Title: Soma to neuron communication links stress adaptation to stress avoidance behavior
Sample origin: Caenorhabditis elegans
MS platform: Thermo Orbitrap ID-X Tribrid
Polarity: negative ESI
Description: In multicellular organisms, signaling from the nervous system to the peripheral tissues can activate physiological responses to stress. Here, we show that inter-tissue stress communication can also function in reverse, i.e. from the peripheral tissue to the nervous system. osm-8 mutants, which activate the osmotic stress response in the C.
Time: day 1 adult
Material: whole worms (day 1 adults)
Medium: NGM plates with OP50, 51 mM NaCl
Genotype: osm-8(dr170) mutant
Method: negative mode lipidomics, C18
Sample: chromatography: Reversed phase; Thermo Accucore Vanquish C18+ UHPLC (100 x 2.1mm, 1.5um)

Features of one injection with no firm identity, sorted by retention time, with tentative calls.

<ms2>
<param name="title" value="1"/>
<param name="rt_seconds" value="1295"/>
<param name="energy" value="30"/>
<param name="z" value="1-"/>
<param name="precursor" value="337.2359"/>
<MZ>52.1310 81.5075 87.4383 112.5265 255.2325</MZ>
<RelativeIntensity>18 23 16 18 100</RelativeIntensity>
<ion>"" "" "" "" "C16H31O2-"</ion>
</ms2>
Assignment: Ion C18H34NaO4-, likely [M-H+HCOONa]- of C17H34O2; structure open. Another ion of the same compound would help confirm this.

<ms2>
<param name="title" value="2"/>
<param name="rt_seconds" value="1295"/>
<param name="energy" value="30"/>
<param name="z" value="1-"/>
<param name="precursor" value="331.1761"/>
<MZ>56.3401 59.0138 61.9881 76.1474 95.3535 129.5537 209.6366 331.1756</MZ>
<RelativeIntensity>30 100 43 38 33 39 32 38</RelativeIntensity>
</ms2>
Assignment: Ion formula probably C16H27O7-. This scan alone may not settle the call. Much of the strong signal is not assigned to this ion. The spectrum may be mixed.

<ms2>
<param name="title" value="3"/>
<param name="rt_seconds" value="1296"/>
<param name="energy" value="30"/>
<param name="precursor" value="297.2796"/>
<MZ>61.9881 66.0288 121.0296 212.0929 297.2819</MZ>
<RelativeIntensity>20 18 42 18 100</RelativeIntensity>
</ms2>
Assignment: Ion formula probably C19H37O2-. The spectrum may be mixed.

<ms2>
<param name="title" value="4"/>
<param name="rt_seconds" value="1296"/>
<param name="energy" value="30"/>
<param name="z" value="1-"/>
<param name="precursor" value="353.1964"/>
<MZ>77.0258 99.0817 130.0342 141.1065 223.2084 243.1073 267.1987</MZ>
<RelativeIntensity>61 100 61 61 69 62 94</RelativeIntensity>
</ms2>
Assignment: Ion formula probably C19H29O6-. This scan alone may not settle the call.

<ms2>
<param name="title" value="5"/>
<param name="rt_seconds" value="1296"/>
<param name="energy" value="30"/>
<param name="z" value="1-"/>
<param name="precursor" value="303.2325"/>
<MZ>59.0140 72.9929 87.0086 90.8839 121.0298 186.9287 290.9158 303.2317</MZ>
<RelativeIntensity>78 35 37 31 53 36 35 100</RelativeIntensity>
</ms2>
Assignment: Ion formula probably C20H31O2-. The spectrum may be mixed.

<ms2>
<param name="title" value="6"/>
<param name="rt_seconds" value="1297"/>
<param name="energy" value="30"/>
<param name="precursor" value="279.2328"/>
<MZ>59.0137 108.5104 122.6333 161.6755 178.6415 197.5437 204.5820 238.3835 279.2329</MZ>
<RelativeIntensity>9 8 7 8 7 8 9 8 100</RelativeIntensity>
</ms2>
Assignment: Composition C18H31O2-; not identified further. This scan alone may not settle the call.

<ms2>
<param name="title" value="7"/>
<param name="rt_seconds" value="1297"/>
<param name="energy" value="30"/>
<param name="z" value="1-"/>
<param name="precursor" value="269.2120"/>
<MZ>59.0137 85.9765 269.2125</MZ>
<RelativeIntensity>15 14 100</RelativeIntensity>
<ion>"C2H3O2-" "" "precursor"</ion>
</ms2>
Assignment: Ion formula probably C16H29O3-. This scan alone may not settle the call. The spectrum may be mixed.

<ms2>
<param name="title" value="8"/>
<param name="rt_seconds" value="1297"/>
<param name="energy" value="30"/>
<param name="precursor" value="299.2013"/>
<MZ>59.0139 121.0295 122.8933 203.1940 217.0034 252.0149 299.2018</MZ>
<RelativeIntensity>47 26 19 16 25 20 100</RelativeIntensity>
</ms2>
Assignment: Composition C20H27O2-; not identified further. This scan alone may not settle the call. The spectrum may be mixed.
